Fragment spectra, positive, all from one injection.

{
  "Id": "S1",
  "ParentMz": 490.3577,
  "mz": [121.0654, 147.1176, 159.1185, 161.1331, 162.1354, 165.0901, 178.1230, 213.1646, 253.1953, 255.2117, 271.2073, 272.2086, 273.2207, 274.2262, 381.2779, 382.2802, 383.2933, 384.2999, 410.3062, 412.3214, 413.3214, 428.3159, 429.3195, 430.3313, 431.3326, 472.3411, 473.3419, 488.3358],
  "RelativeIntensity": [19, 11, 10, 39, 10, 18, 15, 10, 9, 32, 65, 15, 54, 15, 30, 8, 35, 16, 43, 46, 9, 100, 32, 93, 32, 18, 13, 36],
  "annotation": ["C8H9O+", "C11H15+", "", "C12H17+", "", "C10H13O2+", "C11H16NO+", "C16H21+", "C19H25+", "C19H27+", "C19H27O+", "", "C19H29O+", "", "C26H37O2+", "", "C26H39O2+", "", "C27H40NO2+", "C27H42NO2+", "C24H45O5+", "C27H42NO3+", "", "C27H44NO3+", "", "C29H46NO4+", "", ""]
}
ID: Ion C29H48NO5+, likely [M+H]+ of C29H47NO5; structure open. Likely class: Steroids and steroid derivatives. Confidence 0.87. Observed at 4.9 min.
Possible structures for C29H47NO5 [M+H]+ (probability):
  0.10 CC(=O)OC1CC(CO)CNC12OC1CC3C4CCC5CC(O)CCC5(C)C4CCC3(C)C1C2C (in silico)
  0.03 CC(=O)OC1CCC2(C)C(CCC3C2CCC2(C)C3CC3OC4(NCC(CO)CC4O)C(C)C32)C1 (in silico)
  0.87 something else

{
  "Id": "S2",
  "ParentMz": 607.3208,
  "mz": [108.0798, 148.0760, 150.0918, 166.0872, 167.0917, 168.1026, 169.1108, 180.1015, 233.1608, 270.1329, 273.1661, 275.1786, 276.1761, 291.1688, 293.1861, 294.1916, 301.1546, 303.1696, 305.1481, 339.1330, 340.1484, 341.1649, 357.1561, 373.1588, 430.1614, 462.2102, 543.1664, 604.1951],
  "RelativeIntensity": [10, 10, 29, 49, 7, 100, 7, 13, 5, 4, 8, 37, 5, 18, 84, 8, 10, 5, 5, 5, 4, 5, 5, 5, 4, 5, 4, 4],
  "annotation": ["C7H10N+", "C9H10NO+", "C9H12NO+", "C9H12NO2+", "", "C9H14NO2+", "", "C10H14NO2+", "C9H21N4O3+", "", "C14H25O5+", "C21H23+", "", "C16H23N2O3+", "", "", "", "", "C16H21N2O4+", "", "C15H22N3O6+", "", "", "C21H25O6+", "", "", "", ""]
}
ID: Ion C33H43N4O7+, likely [M+H]+ of C33H42N4O7; structure open. Confidence 0.73. Observed at 4.8 min.

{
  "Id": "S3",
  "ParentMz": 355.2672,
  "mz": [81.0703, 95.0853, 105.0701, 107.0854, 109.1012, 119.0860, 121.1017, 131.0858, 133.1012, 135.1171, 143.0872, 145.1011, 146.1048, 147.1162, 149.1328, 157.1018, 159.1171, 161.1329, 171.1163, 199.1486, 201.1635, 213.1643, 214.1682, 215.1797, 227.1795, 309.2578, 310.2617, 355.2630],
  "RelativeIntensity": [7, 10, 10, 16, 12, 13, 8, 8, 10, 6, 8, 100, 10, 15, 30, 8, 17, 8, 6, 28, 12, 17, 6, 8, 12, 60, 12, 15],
  "annotation": ["C6H9+", "C7H11+", "C8H9+", "C8H11+", "C8H13+", "C9H11+", "C9H13+", "C10H11+", "C10H13+", "C10H15+", "", "C11H13+", "", "C11H15+", "C11H17+", "C12H13+", "C12H15+", "C12H17+", "C13H15+", "C15H19+", "C15H21+", "C16H21+", "", "C16H23+", "C17H23+", "C23H33+", "", "precursor"]
}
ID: Tentatively 12-Ketolithocholic acid, CC(CCC(=O)O)C1CCC2C3CCC4CC(O)CCC4(C)C3CC(=O)C12C (C24H38O4, [M+H-2H2O]+). Likely class: Steroids and steroid derivatives. Confidence 0.70. Observed at 5.7 min.
Possible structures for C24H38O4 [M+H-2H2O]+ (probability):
  0.70 12-Ketolithocholic acid, CC(CCC(=O)O)C1CCC2C3CCC4CC(O)CCC4(C)C3CC(=O)C12C
  0.30 something else

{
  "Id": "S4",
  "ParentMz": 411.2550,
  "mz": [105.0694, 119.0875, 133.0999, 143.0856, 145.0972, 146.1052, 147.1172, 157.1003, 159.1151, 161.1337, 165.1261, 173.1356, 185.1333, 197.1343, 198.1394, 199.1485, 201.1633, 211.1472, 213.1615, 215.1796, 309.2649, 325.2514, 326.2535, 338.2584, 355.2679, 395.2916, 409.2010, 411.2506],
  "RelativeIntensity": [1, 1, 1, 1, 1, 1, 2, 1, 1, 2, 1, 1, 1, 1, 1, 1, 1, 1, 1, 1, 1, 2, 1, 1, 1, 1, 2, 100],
  "annotation": ["C8H9+", "", "", "C11H11+", "", "", "C11H15+", "C12H13+", "", "", "C11H17O+", "", "C14H17+", "", "", "C15H19+", "C15H21+", "C16H19+", "", "C16H23+", "", "", "", "", "", "", "", "precursor"]
}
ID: Tentative composition C24H36NaO4+. This scan alone may not settle the call. Confidence 0.69. Observed at 5.8 min.

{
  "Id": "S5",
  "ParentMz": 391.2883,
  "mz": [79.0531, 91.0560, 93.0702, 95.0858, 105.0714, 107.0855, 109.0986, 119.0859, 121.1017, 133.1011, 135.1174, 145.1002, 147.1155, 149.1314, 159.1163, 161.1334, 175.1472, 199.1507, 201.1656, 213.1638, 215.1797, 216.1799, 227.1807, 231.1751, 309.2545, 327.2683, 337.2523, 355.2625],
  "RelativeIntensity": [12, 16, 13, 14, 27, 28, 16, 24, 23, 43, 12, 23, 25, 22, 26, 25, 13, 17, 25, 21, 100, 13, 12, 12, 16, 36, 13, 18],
  "annotation": ["C6H7+", "", "C7H9+", "C7H11+", "", "C8H11+", "", "C9H11+", "C9H13+", "C10H13+", "C10H15+", "C11H13+", "C11H15+", "C11H17+", "C12H15+", "C12H17+", "C13H19+", "", "", "C16H21+", "C16H23+", "", "C17H23+", "C16H23O+", "C23H33+", "C23H35O+", "C24H33O+", "C24H35O2+"]
}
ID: Ion C24H39O4+, likely [M+H]+ of C24H38O4; structure open. Likely class: Steroids and steroid derivatives. Confidence 0.82. Observed at 5.4 min.
Possible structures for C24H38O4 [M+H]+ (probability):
  0.30 3alpha,12beta-Dihydroxy-5beta-chol-9(11)-en-24-oic Acid, CC(CCC(=O)O)C1CCC2C3CCC4CC(O)CCC4(C)C3=CC(O)C12C
  0.08 7beta-Hydroxy-12-oxo-5beta-cholan-24-oic Acid, CC(CCC(=O)O)C1CCC2C3C(O)CC4CCCCC4(C)C3CC(=O)C12C
  0.05 3a,7k-chenodeoxy-cholic-acid, CC(CCC(=O)O)C1CCC2C3C(=O)CC4CC(O)CCC4(C)C3CCC12C
  0.04 CC(CC(O)C(=O)O)C1CCC2C3CCC4CCCCC4(C)C3CC(=O)C12C
  0.53 something else

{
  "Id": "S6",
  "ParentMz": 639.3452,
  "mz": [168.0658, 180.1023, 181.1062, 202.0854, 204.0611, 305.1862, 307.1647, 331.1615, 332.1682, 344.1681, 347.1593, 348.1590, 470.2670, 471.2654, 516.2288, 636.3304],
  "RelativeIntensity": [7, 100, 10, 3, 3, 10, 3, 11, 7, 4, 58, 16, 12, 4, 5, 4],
  "annotation": ["C8H10NO3+", "C10H14NO2+", "", "", "", "", "", "", "C15H26NO7+", "C16H26NO7+", "", "C22H22NO3+", "", "", "C26H34N3O8+", ""]
}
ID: Ion C34H47N4O8+, likely [M+H]+ of C34H46N4O8; structure open. Confidence 0.74. Observed at 4.7 min.

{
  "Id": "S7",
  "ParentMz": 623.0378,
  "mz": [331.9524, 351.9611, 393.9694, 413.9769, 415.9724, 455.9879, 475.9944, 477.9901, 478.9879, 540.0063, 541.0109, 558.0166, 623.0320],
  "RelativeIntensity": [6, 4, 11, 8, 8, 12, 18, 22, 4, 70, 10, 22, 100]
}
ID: Reads as inorganic or metal-containing ion. This scan alone may not settle the call. Confidence 0.77. Observed at 5.5 min.

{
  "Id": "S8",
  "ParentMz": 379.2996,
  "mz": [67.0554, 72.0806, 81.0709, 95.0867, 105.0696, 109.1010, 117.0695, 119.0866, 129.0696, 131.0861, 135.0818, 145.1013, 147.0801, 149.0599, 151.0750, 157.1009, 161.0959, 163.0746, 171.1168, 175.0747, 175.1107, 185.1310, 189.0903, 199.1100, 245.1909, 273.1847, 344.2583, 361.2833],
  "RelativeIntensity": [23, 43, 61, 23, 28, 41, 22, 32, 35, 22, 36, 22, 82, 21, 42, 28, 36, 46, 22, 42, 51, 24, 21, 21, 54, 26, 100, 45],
  "annotation": ["C5H7+", "C4H10N+", "C6H9+", "C7H11+", "C8H9+", "C8H13+", "C9H9+", "C9H11+", "C10H9+", "C10H11+", "", "C11H13+", "C10H11O+", "C9H9O2+", "C9H11O2+", "C12H13+", "C11H13O+", "C10H11O2+", "C13H15+", "C11H11O2+", "C12H15O+", "C14H17+", "C12H13O2+", "C14H15O+", "C17H25O+", "", "C22H34NO2+", "C22H37N2O2+"]
}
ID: Tentative composition C22H39N2O3+. Confidence 0.54. Observed at 4.8 min.

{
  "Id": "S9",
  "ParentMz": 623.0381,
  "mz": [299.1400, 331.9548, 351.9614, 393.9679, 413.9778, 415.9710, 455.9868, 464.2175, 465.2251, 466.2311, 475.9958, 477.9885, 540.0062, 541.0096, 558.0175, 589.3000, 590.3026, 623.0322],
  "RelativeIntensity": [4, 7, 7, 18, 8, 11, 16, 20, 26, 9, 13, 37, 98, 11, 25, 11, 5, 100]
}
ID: Reads as inorganic or metal-containing ion. This scan alone may not settle the call. Confidence 0.75. Observed at 5.0 min.

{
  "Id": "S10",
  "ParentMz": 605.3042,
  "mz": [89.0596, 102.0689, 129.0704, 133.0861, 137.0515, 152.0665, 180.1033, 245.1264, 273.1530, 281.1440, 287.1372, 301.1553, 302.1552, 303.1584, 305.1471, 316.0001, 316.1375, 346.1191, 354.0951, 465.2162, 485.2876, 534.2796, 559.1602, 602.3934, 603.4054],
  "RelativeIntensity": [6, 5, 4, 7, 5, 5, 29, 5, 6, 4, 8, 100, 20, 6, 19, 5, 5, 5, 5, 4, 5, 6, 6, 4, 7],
  "annotation": ["", "", "C10H9+", "", "", "C3H10N3O4+", "", "C14H17N2O2+", "C11H21N4O4+", "C9H21N4O6+", "C16H19N2O3+", "", "", "", "", "", "C14H22NO7+", "C20H16N3O3+", "C19H16NO6+", "", "", "C32H40NO6+", "", "", ""]
}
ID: Tentative composition C33H41N4O7+. This scan alone may not settle the call. Confidence 0.57. Observed at 4.9 min.

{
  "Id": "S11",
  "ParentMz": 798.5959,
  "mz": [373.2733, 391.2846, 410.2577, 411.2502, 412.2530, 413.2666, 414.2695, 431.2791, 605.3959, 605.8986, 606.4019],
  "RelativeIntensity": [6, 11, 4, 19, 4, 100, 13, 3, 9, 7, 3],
  "annotation": ["C24H37O3+", "C24H39O4+", "", "C26H35O4+", "", "C26H37O4+", "", "", "C35H57O8+", "", ""]
}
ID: Tentative composition C48H80NO8+. This ion alone may not settle the call. Confidence 0.58. Observed at 5.7 min.

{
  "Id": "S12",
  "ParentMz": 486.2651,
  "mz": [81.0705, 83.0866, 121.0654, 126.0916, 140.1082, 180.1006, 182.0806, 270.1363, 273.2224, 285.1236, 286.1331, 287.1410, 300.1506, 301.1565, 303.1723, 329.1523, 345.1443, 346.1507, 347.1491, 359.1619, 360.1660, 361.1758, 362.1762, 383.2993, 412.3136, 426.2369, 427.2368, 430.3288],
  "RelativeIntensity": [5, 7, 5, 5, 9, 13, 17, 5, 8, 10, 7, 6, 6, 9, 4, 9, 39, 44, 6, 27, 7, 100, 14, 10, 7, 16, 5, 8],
  "annotation": ["C6H9+", "C6H11+", "C8H9O+", "C7H12NO+", "", "C10H14NO2+", "C9H12NO3+", "", "C19H29O+", "C16H17N2O3+", "", "", "C13H22N3O5+", "C17H21N2O3+", "", "C23H21O2+", "", "", "", "", "", "", "", "", "", "C24H32N3O4+", "", ""]
}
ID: Ion C26H36N3O6+, likely [M+H]+ of C26H35N3O6; structure open. Confidence 0.74. Observed at 4.7 min.

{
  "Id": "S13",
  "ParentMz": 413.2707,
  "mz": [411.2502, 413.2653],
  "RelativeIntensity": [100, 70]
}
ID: Tentative composition C24H38NaO4+. This scan alone may not settle the call. Observed at 5.7 min.

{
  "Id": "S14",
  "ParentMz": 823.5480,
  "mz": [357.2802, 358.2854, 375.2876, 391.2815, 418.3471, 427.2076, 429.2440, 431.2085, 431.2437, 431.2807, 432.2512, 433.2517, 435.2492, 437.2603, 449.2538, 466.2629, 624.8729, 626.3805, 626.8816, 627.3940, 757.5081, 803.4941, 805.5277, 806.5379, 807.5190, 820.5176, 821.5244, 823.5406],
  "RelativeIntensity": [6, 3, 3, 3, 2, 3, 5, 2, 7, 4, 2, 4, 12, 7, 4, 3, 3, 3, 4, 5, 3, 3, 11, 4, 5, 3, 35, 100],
  "annotation": ["C24H37O2+", "", "C24H39O3+", "C24H39O4+", "", "", "", "", "C25H35O6+", "C26H39O5+", "", "", "", "", "", "", "", "", "", "C36H60KO6+", "C47H74KO5+", "", "C48H78KO7+", "", "C47H76KO8+", "", "", "precursor"]
}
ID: Tentative composition C48H80KO8+. This ion alone may not settle the call. Confidence 0.61. Observed at 5.6 min.

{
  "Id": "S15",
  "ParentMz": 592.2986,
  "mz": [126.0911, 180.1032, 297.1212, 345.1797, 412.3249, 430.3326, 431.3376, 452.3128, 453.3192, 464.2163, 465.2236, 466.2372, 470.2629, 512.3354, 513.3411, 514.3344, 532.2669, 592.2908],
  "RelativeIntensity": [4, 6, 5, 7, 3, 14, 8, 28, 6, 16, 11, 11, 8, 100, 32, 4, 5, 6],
  "annotation": ["", "C7H18NO2S+", "", "", "", "C27H44NO3+", "", "", "", "", "", "", "", "C29H47NNaO5+", "", "", "C27H43NNaO6S+", "precursor"]
}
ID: Ion C29H47NNaO8S+, likely [M+Na]+ of C29H47NO8S; structure open. Likely class: Steroids and steroid derivatives. This ion alone may not settle the call. Confidence 0.87. Observed at 4.7 min.

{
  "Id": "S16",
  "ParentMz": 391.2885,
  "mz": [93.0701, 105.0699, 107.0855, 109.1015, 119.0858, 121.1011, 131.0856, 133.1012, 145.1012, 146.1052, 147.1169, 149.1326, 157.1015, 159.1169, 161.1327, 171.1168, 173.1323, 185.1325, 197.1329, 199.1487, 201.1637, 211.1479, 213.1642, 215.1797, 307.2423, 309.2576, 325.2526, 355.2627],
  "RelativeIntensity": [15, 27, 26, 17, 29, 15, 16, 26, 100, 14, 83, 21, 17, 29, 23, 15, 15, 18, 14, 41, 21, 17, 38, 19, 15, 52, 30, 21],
  "annotation": ["C7H9+", "C8H9+", "C8H11+", "C8H13+", "C9H11+", "C9H13+", "C10H11+", "C10H13+", "C11H13+", "", "C11H15+", "C11H17+", "C12H13+", "C12H15+", "C12H17+", "C13H15+", "C13H17+", "C14H17+", "C15H17+", "C15H19+", "C15H21+", "C16H19+", "C16H21+", "C16H23+", "C23H31+", "C23H33+", "C23H33O+", "C24H35O2+"]
}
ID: Tentatively 12-Ketolithocholic acid, CC(CCC(=O)O)C1CCC2C3CCC4CC(O)CCC4(C)C3CC(=O)C12C (C24H38O4, [M+H]+). Likely class: Steroids and steroid derivatives. Confidence 0.51. Observed at 5.7 min.
Possible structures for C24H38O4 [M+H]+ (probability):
  0.51 12-Ketolithocholic acid, CC(CCC(=O)O)C1CCC2C3CCC4CC(O)CCC4(C)C3CC(=O)C12C
  0.04 7beta-Hydroxy-12-oxo-5beta-cholan-24-oic Acid, CC(CCC(=O)O)C1CCC2C3C(O)CC4CCCCC4(C)C3CC(=O)C12C
  0.45 something else

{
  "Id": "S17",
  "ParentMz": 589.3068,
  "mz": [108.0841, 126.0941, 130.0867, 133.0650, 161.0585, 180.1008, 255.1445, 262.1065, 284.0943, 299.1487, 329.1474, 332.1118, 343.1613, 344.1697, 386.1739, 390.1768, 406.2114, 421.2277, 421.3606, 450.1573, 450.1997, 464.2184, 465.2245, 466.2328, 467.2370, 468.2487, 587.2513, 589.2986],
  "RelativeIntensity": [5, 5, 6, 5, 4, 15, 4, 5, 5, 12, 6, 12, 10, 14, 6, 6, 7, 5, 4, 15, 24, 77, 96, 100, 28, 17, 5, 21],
  "annotation": ["", "", "C6H12NO2+", "C9H9O+", "C10H9O2+", "C10H14NO2+", "C11H19N4O3+", "C14H16NO4+", "", "", "", "C17H18NO6+", "", "", "C25H24NO3+", "C23H24N3O3+", "", "", "", "", "", "", "C28H33O6+", "", "", "", "", "precursor"]
}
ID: Tentative composition C33H41N4O6+. This spectrum alone may not be enough to confirm it. Confidence 0.59. Observed at 4.6 min.
Possible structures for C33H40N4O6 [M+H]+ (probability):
  0.12 C=CC1=C(C)C(Cc2[nH]c(Cc3[nH]c(CC4NC(=O)C(C)=C4C=C)c(C)c3CCC(=O)O)c(CCC(=O)O)c2C)NC1=O
  0.88 something else

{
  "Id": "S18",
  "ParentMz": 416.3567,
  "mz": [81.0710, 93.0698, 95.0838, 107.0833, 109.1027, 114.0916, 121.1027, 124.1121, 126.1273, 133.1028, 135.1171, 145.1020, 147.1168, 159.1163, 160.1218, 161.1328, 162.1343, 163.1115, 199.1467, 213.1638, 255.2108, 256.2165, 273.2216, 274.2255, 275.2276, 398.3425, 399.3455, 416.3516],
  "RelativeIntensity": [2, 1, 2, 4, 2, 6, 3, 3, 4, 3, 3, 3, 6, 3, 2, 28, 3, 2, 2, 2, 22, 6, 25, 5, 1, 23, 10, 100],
  "annotation": ["C6H9+", "C7H9+", "C7H11+", "C8H11+", "", "C6H12NO+", "", "C8H14N+", "C8H16N+", "", "C10H15+", "C11H13+", "C11H15+", "C12H15+", "", "C12H17+", "", "C11H15O+", "C15H19+", "C16H21+", "C19H27+", "", "C19H29O+", "", "", "C27H44NO+", "", "precursor"]
}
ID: [M+H]+ of C27H45NO2, probably Tomatidine, CC1CCC2(NC1)OC1CC3C4CCC5CC(O)CCC5(C)C4CCC3(C)C1C2C. Likely class: Steroids and steroid derivatives. Confidence 0.89. Observed at 5.0 min.
Possible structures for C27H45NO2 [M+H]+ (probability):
  0.89 Tomatidine, CC1CCC2(NC1)OC1CC3C4CCC5CC(O)CCC5(C)C4CCC3(C)C1C2C
  0.11 something else

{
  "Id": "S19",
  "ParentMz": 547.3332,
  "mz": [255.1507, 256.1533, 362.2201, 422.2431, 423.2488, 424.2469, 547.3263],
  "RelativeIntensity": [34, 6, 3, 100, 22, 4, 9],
  "annotation": ["C16H19N2O+", "", "", "", "", "", "precursor"]
}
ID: Ion C32H43N4O4+, likely [M+H]+ of C32H42N4O4; structure open. Likely class: Tetrapyrroles and derivatives. Confidence 0.80. Observed at 5.2 min.

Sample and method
Organism or sample type: Homo sapiens
MS platform: maXis
Preparation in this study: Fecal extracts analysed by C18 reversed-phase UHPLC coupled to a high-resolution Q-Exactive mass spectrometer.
Material: feces
Clinical group: Crohn's disease
Data set: IBD Severity Part 2 Human Samples
